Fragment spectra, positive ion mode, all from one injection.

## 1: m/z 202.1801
strong (>30%): 202.180 [C11H24NO2+ precursor] 102.091 [C5H12NO+]
medium (5-30%): 62.060 [C2H8NO+]
weak (<5%): 111.044 85.065 [C5H9O+] 123.117 [C9H15+ (loss of C2H9NO2)] 128.070 146.117 [C7H16NO2+ (loss of C4H8)] 101.060 100.076
Which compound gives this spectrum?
[M+H]+ of C11H23NO2, probably 4-Hydroxy-1-(2-hydroxyethyl)-2,2,6,6-tetramethylpiperidine, CC1(C)CC(O)CC(C)(C)N1CCO. Likely class: Piperidines. It comes off at 23 s.
Possible structures for C11H23NO2 [M+H]+ (probability): 77% 4-Hydroxy-1-(2-hydroxyethyl)-2,2,6,6-tetramethylpiperidine, CC1(C)CC(O)CC(C)(C)N1CCO | 4% 1-(2-hydroxyethyl)-2,2,5,6-tetramethylpiperidin-4-ol, CC1C(O)CC(C)(C)N(CCO)C1C | 4% 1-(2-hydroxyethyl)-2,2,5,5-tetramethylpiperidin-4-ol, CC1(C)CN(CCO)C(C)(C)CC1O | 15% other

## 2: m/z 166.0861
strong (>30%): 166.086 [C9H12NO2+ precursor] 120.081 [C8H10N+ phenylalanine immonium]
medium (5-30%): 84.960 105.033 [C7H5O+ (loss of C2H7NO)] 123.044 [C7H7O2+ (loss of C2H5N)] 109.028 [C6H5O2+ (loss of C3H7N)] 100.023 121.084 103.039
weak (<5%): 87.044 [C4H7O2+ (loss of C5H5N)]
Identity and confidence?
[M+H]+ of C9H11NO2, probably Phenylalanine, NC(Cc1ccccc1)C(=O)O. Likely class: Carboxylic acids and derivatives. It comes off at 24 s.
Possible structures for C9H11NO2 [M+H]+ (probability): 89% Phenylalanine, NC(Cc1ccccc1)C(=O)O | 11% other

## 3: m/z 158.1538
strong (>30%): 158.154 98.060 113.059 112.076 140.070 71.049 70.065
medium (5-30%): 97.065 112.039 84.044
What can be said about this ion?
Ion formula probably C9H20NO+. Much of the strong signal is not assigned to this ion. It comes off at 25 s.

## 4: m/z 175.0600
strong (>30%): 101.023 [C4H5O3+ (loss of C3H6O2)] 57.034 [C3H5O+]
medium (5-30%): 87.044 [C4H7O2+ (loss of C3H4O3)] 175.060 [C7H11O5+ precursor] 112.039 114.055 140.070 130.050 75.044 [C3H7O2+] 86.060
Best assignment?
Ion formula probably C7H11O5+. It comes off at 25 s.

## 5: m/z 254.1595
strong (>30%): 103.039 [C4H7O3+] 89.060 [C4H9O2+] 87.044 [C4H7O2+] 209.103 113.964 133.086 [C6H13O3+]
medium (5-30%): 163.097 [C7H15O4+ (loss of C3H9NO2)] 131.974 131.070 [C6H11O3+] 149.023
What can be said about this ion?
Ion formula probably C10H24NO6+. It comes off at 25 s.

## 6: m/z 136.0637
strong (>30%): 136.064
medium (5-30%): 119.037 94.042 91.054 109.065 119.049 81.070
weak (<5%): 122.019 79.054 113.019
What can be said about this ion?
Precursor loses NH3 to 119.037. Low-mass fragments fit 91.054 C7H7+, 79.054 C6H7+. Possible markers: 91.054 (benzyl or tropylium). No formula scored well. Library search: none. It comes off at 26 s.

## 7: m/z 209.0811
strong (>30%): 103.039 [C4H7O3+] 87.044 [C4H7O2+] 177.054 [C10H9O3+ (loss of CH4O)] 163.097 89.060 [C4H9O2+]
medium (5-30%): 209.080 [C11H13O4+ precursor] 91.054 [C7H7+] 55.018 [C3H3O+] 175.060 59.049 [C3H7O+]
Annotation?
Ion formula probably C11H13O4+. It comes off at 27 s.

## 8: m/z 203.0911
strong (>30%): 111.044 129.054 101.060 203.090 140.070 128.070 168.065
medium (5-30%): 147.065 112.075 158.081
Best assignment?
Low-mass fragments fit 158.081 C7H12NO3+, 147.065 C6H11O4+, 140.070 C7H10NO2+, 129.054 C6H9O3+, 128.070 C6H10NO2+, 112.075 C6H10NO+, 111.044 C6H7O2+, 101.060 C5H9O2+. No formula scored well. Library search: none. It comes off at 28 s.

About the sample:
Source given for the study: built environment
Mass spectrometer: Q Exactive
Run details: method: C18 positive ESI Q Exactive Plus; surface location: stair_handrail; material: metal surface swab; extract: 50% ethanol; setting: research building
Project: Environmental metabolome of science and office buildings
